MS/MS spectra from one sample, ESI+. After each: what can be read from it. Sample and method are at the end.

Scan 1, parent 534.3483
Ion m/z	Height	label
87.0446	0.128	C4H7O2+
89.0602	1.000	C4H9O2+
90.0635	0.048
95.0860	0.040	C7H11+
103.0757	0.059	C5H11O2+
107.0857	0.024
109.1015	0.171	C8H13+
119.0858	0.092	C9H11+
121.1013	0.026
123.0805	0.029
131.0703	0.043	C6H11O3+
133.0860	0.749
134.0895	0.047
135.1169	0.241	C10H15+
137.0962	0.044	C9H13O+
147.1015	0.046	C7H15O3+
149.1324	0.020
175.0969	0.027
175.1481	0.150	C13H19+
177.1121	0.194	C8H17O4+
178.1149	0.024
181.0494	0.049	C9H9O4+
193.1587	0.215	C13H21O+
194.1619	0.024
211.1692	0.414	C13H23O2+
212.1727	0.041
221.1384	0.034
249.1118	0.034
283.1743	0.027
447.3484	0.026
517.0961	0.023
517.3217	0.047	C23H49O12+ (loss of NH3)
Likely formula C23H48O12 ([M+NH4]+, ion C23H52NO12+). Likely class: Organooxygen compounds. RT = 2.5 min.
Candidates for C23H48O12 [M+NH4]+, with the chance of each: 0.13 COCCOCCOCCOCCOCCOCCOCCOCCOCCOCCOCCO; 0.04 CC(O)COCCOCCOCCOCCOCCOCCOCCOCCOCCOCCO; 0.83 something else

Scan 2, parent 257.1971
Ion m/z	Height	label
81.0704	0.027
95.0859	0.020
137.1325	0.108	C10H17+
180.1382	0.032
197.1648	0.028
240.1705	1.000	C12H22N3O2+ (loss of NH3)
241.1736	0.173
257.1969	0.112	precursor
[M+H]+ of C12H24N4O2; best candidate, uncertain: [3-[(carbamoylamino)methyl]-3,5,5-trimethylcyclohexyl]urea, CC1(C)CC(NC(N)=O)CC(C)(CNC(N)=O)C1. RT = 2.6 min.
Candidates for C12H24N4O2 [M+H]+, with the chance of each: 0.68 [3-[(carbamoylamino)methyl]-3,5,5-trimethylcyclohexyl]urea, CC1(C)CC(NC(N)=O)CC(C)(CNC(N)=O)C1; 0.32 something else

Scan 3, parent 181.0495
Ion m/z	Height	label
79.0548	0.012	C6H7+
81.0705	0.012	C6H9+ (loss of C3O4)
82.0419	0.027
83.0497	0.017	C5H7O+ (loss of C4H2O3)
85.0289	0.055	C4H5O2+ (loss of C5H4O2)
93.0339	0.018	C6H5O+ (loss of C3H4O3)
93.0703	0.016	C7H9+ (loss of C2O4)
95.0496	0.043	C6H7O+ (loss of C3H2O3)
95.0859	0.019
97.0652	0.037	C6H9O+ (loss of C3O3)
99.0445	0.014	C5H7O2+ (loss of C4H2O2)
107.0858	0.012
108.0209	0.012
110.0366	0.042	C6H6O2+•
111.0445	0.030	C6H7O2+ (loss of C3H2O2)
113.9639	0.017
119.0855	0.010
121.0649	0.008
121.1013	0.024
123.0443	0.018	C7H7O2+ (loss of C2H2O2)
123.0806	0.021
123.1169	0.009
125.0599	0.038	C7H9O2+ (loss of C2O2)
135.0805	0.013
137.0600	0.007
137.0962	0.010
138.0311	0.024	C7H6O3+•
139.0752	0.008
142.0261	0.027	C6H6O4+•
151.0695	0.015
153.0547	0.028	C8H9O3+ (loss of CO)
163.0756	0.008
165.0912	0.011
171.0651	0.195
172.0685	0.020
181.0494	1.000	precursor
[M+H-H2O]+ of C9H10O5; best candidate, uncertain: Syringic acid, COc1cc(C(=O)O)cc(OC)c1O. RT = 2.6 min.
Candidates for C9H10O5 [M+H-H2O]+, with the chance of each: 0.57 Syringic acid, COc1cc(C(=O)O)cc(OC)c1O; 0.04 3-Hydroxy-4,5-dimethoxybenzoic acid, COc1cc(C(=O)O)cc(O)c1OC; 0.39 something else

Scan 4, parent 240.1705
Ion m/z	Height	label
81.0705	0.222	C6H9+
93.0702	0.071	C7H9+
95.0496	0.110	C6H7O+
95.0860	0.252	C7H11+
97.0652	0.067	C6H9O+
99.0445	0.297	C5H7O2+
107.0858	0.092	C8H11+
109.0651	0.088	C7H9O+
111.0445	0.080	C6H7O2+
119.0857	0.061	C9H11+
121.1015	0.102	C9H13+
123.0807	0.122	C8H11O+
123.1169	0.082	C9H15+
125.0962	0.091	C8H13O+
135.0804	0.054	C9H11O+
135.1169	0.089	C10H15+
137.0963	0.094	C9H13O+
137.1325	1.000	C10H17+
140.0468	0.130
154.1589	0.055	C10H20N+ (loss of C2H2N2O2)
155.0703	0.115
163.1116	0.072	C11H15O+ (loss of CH7N3O)
165.0912	0.062	C10H13O2+ (loss of C2H9N3)
180.1381	0.208	C11H18NO+ (loss of CH4N2O)
181.0491	0.121
182.1539	0.399	C11H20NO+ (loss of CH2N2O)
183.1019	0.094
196.1697	0.079
199.0604	0.057
199.1804	0.153
205.1219	0.092
213.1959	0.082
214.1912	0.101
223.1316	0.125
225.1596	0.525
240.1707	0.600	precursor
Tentative composition C12H22N3O2+. Another ion of the same compound would help confirm this. RT = 2.6 min

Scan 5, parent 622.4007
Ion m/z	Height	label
87.0446	0.140	C4H7O2+
89.0602	0.980	C4H9O2+
90.0635	0.048
103.0757	1.000	C5H11O2+
104.0790	0.060
117.0911	0.062	C6H13O2+
131.0704	0.046	C6H11O3+
133.0859	0.658
134.0892	0.047
147.1015	0.373	C7H15O3+
148.1048	0.029
175.0963	0.024
177.1120	0.189	C8H17O4+
221.1381	0.034
605.3739	0.050	C27H57O14+ (loss of NH3)
606.3754	0.020
622.4016	0.046	precursor
[M+NH4]+ of C27H56O14; best candidate, uncertain: COCCOCCOCCOCCOCCOCCOCCOCCOCCOCCOCCOCCOCCO. Likely class: Organooxygen compounds. RT = 2.8 min.
Candidates for C27H56O14 [M+NH4]+, with the chance of each: 0.65 COCCOCCOCCOCCOCCOCCOCCOCCOCCOCCOCCOCCOCCO; 0.35 something else

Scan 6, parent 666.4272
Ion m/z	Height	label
87.0446	0.167	C4H7O2+
89.0602	1.000	C4H9O2+
90.0635	0.060
103.0757	0.990	C5H11O2+ (*CCOCCOC)
104.0791	0.067
117.0912	0.065	C6H13O2+
131.0704	0.060	C6H11O3+
133.0860	0.661
134.0892	0.056
147.1015	0.349	C7H15O3+ (*CCOCCOCCOC)
148.1048	0.040
175.0963	0.037
177.1120	0.202	C8H17O4+
178.1155	0.022
181.0495	0.062	C9H9O4+
221.1385	0.033
447.3452	0.022
649.4020	0.041	C29H61O15+ (loss of NH3)
666.4269	0.041	precursor
[M+NH4]+ of C29H60O15, probably COCCOCCOCCOCCOCCOCCOCCOCCOCCOCCOCCOCCOCCOCCO. Likely class: Organooxygen compounds. RT = 2.8 min.
Candidates for C29H60O15 [M+NH4]+, with the chance of each: 0.72 COCCOCCOCCOCCOCCOCCOCCOCCOCCOCCOCCOCCOCCOCCO; 0.28 something else

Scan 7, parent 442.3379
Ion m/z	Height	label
80.0559	0.040
81.0706	0.062	C6H9+
83.0862	0.041	C6H11+
87.0446	0.117	C4H7O2+
89.0602	0.405	C4H9O2+
93.0713	0.046
95.0506	0.043
95.0870	0.060
97.0653	0.069	C6H9O+
99.0446	0.065	C5H7O2+
99.0820	0.084
101.0612	0.047
101.0965	0.081	C6H13O+
103.0393	0.037
107.0860	0.070	C8H11+
109.0663	0.046
109.1015	0.043	C8H13+
111.0820	0.038
115.0757	0.326	C6H11O2+
116.0804	0.081
117.0912	1.000	C6H13O2+
118.0960	0.118
121.1014	0.046	C9H13+
123.0455	0.048
123.0807	0.051	C8H11O+
125.0962	0.096	C8H13O+
133.0860	0.234
143.1197	0.045
153.0930	0.069
165.0932	0.057
175.1329	0.419	C9H19O3+
176.1390	0.066
177.1122	0.064	C8H17O4+
233.1747	0.148	C12H25O4+
425.3104	0.136	C21H45O8+ (loss of NH3)
426.3173	0.043
Tentative composition C21H48NO8+. RT = 3.7 min

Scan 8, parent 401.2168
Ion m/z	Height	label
79.0548	0.077	C6H7+
81.0705	0.092	C6H9+
83.0861	1.000	C6H11+
84.0895	0.069
88.0398	0.051
89.0602	0.151	C4H9O2+
93.0703	0.077	C7H9+
95.0859	0.070	C7H11+
97.1016	0.653	C7H13+
98.1048	0.053
107.0858	0.184	C8H11+
109.1016	0.043	C8H13+
111.0807	0.524	C7H11O+
112.0842	0.047
125.0962	0.796	C8H13O+
126.0994	0.080
129.0911	0.114	C7H13O2+
133.0859	0.070
135.0806	0.082	C9H11O+
139.0752	0.100	C8H11O2+
143.1067	0.047	C8H15O2+
153.0910	0.074	C9H13O2+
157.0859	0.224	C8H13O3+
167.0702	0.072	C9H11O3+
171.1015	0.119	C9H15O3+
175.0965	0.629	C8H15O4+
176.1000	0.067
176.1175	0.067
189.1120	0.585	C9H17O4+
190.1152	0.069
213.1118	0.265	C11H17O4+
227.1275	0.362	C12H19O4+
228.1309	0.056
330.1096	0.060
383.2058	0.111	C20H31O7+ (loss of H2O)
401.2159	0.712	precursor
Tentative composition C20H33O8+. RT = 3.8 min

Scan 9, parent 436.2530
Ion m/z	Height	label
83.0861	0.450	C6H11+
87.0446	0.092	C4H7O2+
89.0602	0.548	C4H9O2+
93.0703	0.072	C7H9+
97.1016	0.278	C7H13+
101.0601	0.126	C5H9O2+
107.0859	0.111	C8H11+
111.0443	0.081	C6H7O2+
111.0807	0.329	C7H11O+
125.0962	0.501	C8H13O+
129.0547	0.107	C6H9O3+
129.0911	0.076	C7H13O2+
131.0704	0.120	C6H11O3+
133.0859	0.265
139.0752	0.104	C8H11O2+
147.0649	0.080	C6H11O4+
153.0909	0.072	C9H13O2+
157.0859	0.233	C8H13O3+
171.1017	0.134	C9H15O3+
175.0965	0.577	C8H15O4+
177.1125	0.079	C8H17O4+
189.1120	0.622	C9H17O4+
190.1155	0.070
201.1121	0.178	C10H17O4+
213.1119	0.805	C11H17O4+
214.1152	0.119
227.1276	0.955	C12H19O4+
228.1312	0.139
231.1225	0.938	C11H19O5+
232.1261	0.159
245.1382	1.000	C12H21O5+
246.1415	0.145
383.2061	0.288	C20H31O7+ (loss of 2 H2O + NH3)
384.2087	0.074
401.2169	0.768	C20H33O8+ (loss of H2O + NH3)
402.2204	0.255
Tentative composition C20H38NO9+. RT = 3.8 min

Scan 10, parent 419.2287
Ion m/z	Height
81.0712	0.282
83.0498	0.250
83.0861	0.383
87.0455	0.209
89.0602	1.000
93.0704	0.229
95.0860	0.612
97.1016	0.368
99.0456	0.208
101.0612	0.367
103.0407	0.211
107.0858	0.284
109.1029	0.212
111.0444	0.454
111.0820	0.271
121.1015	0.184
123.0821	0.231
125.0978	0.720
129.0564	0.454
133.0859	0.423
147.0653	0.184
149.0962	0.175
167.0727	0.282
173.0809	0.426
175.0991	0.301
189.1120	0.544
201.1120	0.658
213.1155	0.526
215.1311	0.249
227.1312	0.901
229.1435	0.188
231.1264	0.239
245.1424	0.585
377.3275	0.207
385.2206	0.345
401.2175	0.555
Tentative composition C20H35O9+. A better scan would help confirm this. RT = 3.9 min

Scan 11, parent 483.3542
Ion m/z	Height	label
87.0446	0.033
89.0602	0.111	C4H9O2+
99.0809	0.052	C6H11O+
101.0964	0.039
115.0756	0.104	C6H11O2+
117.0912	1.000	C6H13O2+
118.0945	0.077
133.0860	0.051
175.1328	0.308	C9H19O3+
176.1362	0.032
233.1745	0.066	C12H25O4+
447.3471	0.047
[M+H]+ of C24H50O9; best candidate, uncertain: PPG (8), CC(O)COC(C)COC(C)COC(C)COC(C)COC(C)COC(C)COC(C)CO. Likely class: Organooxygen compounds. RT = 3.9 min.
Candidates for C24H50O9 [M+H]+, with the chance of each: 0.62 PPG (8), CC(O)COC(C)COC(C)COC(C)COC(C)COC(C)COC(C)COC(C)CO; 0.03 OCCCOCCCOCCCOCCCOCCCOCCCOCCCOCCCO; 0.03 CC(O)COC(C)COC(C)COC(C)COCC(C)OCC(C)OCC(C)OCC(C)O; 0.32 something else

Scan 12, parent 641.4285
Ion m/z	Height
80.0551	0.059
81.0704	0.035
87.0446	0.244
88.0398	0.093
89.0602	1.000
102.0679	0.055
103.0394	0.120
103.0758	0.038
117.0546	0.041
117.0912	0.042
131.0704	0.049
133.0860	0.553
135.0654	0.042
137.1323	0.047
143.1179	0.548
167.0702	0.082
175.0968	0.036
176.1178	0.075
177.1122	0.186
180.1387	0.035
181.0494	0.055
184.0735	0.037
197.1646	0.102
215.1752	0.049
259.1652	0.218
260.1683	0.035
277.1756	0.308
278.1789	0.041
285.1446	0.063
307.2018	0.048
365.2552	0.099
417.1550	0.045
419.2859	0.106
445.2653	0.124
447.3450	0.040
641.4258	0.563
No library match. Formula: undetermined. Low-mass fragments fit 143.1179 C7H15N2O+, 103.0394 C4H7O3+, 89.0602 C4H9O2+, 88.0398 C3H6NO2+, 87.0446 C4H7O2+. Often a marker: 89.0602 (polyethylene glycol unit); isomers are possible. RT = 4.0 min

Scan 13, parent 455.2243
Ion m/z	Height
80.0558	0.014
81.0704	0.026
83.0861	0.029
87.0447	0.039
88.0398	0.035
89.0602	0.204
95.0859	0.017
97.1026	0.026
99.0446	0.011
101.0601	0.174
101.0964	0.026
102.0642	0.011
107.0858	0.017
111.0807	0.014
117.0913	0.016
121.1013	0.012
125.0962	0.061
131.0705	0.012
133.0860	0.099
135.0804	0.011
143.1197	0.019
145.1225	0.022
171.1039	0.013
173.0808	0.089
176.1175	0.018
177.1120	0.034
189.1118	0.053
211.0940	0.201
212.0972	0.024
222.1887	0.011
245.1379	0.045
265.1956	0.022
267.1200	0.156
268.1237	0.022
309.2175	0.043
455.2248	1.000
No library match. Formula: undetermined. Low-mass fragments fit 145.1225 C8H17O2+, 131.0705 C6H11O3+, 125.0962 C8H13O+, 121.1013 C9H13+, 117.0913 C6H13O2+, 111.0807 C7H11O+, 107.0858 C8H11+, 101.0964 C6H13O+, 101.0601 C5H9O2+, 99.0446 C5H7O2+, 95.0859 C7H11+, 89.0602 C4H9O2+, 88.0398 C3H6NO2+, 87.0447 C4H7O2+, 83.0861 C6H11+, 81.0704 C6H9+. Often a marker: 89.0602 (polyethylene glycol unit); isomers are possible. RT = 4.0 min

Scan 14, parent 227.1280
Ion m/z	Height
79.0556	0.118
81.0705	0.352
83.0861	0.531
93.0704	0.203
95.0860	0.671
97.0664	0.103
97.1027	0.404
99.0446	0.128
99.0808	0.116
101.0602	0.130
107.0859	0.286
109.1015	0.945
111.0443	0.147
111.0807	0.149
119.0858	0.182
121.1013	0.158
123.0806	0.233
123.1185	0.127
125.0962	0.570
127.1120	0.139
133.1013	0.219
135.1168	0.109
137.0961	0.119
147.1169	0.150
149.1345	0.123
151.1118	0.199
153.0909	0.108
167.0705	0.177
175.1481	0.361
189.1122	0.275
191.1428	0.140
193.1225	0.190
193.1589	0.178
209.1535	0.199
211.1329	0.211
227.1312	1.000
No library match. Tentative formulas, best first: C12H19O4+ 0.55. Top candidate: [M+H]+ of C12H18O4. Assuming C12H19O4+: fragments: 189.1122 C9H17O4+, 167.0705 C9H11O3+, 153.0909 C9H13O2+, 151.1118 C10H15O+, 147.1169 C11H15+, 137.0961 C9H13O+, 135.1168 C10H15+, 127.1120 C8H15O+, 125.0962 C8H13O+, 123.0806 C8H11O+, 121.1013 C9H13+, 119.0858 C9H11+, 111.0807 C7H11O+, 111.0443 C6H7O2+, 109.1015 C8H13+, 107.0859 C8H11+, 101.0602 C5H9O2+, 99.0808 C6H11O+, 99.0446 C5H7O2+, 95.0860 C7H11+, 93.0704 C7H9+, 83.0861 C6H11+, 81.0705 C6H9+. Losses from the precursor: C5H8O4 to 95.0860, C6H10O4 to 81.0705. RT = 4.1 min

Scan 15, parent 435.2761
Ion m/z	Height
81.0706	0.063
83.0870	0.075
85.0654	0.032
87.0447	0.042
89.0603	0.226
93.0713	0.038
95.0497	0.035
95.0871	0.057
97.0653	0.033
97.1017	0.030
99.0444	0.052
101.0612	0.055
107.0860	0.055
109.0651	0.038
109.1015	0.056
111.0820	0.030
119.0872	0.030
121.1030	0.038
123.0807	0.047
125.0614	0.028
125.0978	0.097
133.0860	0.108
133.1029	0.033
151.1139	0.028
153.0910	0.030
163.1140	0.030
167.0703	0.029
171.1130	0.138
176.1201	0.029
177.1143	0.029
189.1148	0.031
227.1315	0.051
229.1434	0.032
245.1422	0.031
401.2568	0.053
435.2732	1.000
Tentative composition C25H39O6+. A better scan would help confirm this. RT = 4.1 min

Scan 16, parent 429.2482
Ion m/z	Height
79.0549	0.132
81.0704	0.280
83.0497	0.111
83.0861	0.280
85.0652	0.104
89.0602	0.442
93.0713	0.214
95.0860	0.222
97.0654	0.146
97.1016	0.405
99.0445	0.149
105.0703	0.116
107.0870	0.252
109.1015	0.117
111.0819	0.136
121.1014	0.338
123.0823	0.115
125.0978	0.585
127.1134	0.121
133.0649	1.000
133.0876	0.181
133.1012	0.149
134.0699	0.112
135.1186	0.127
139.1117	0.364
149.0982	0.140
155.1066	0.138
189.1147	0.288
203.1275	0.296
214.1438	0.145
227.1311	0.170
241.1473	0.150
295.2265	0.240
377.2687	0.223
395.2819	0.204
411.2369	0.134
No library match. Formula: undetermined. Low-mass fragments fit 121.1014 C9H13+, 109.1015 C8H13+, 105.0703 C8H9+, 99.0445 C5H7O2+, 97.1016 C7H13+, 97.0654 C6H9O+, 95.0860 C7H11+, 89.0602 C4H9O2+, 85.0652 C5H9O+, 83.0861 C6H11+, 83.0497 C5H7O+, 81.0704 C6H9+, 79.0549 C6H7+. Often a marker: 89.0602 (polyethylene glycol unit); isomers are possible. RT = 4.2 min

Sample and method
Listed for the study as a whole: Homo sapiens, environmental samples
MS platform: Orbitrap (Q-Exactive)
Preparation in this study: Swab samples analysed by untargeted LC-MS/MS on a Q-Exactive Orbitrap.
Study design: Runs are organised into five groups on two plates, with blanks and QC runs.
This injection: material: swab
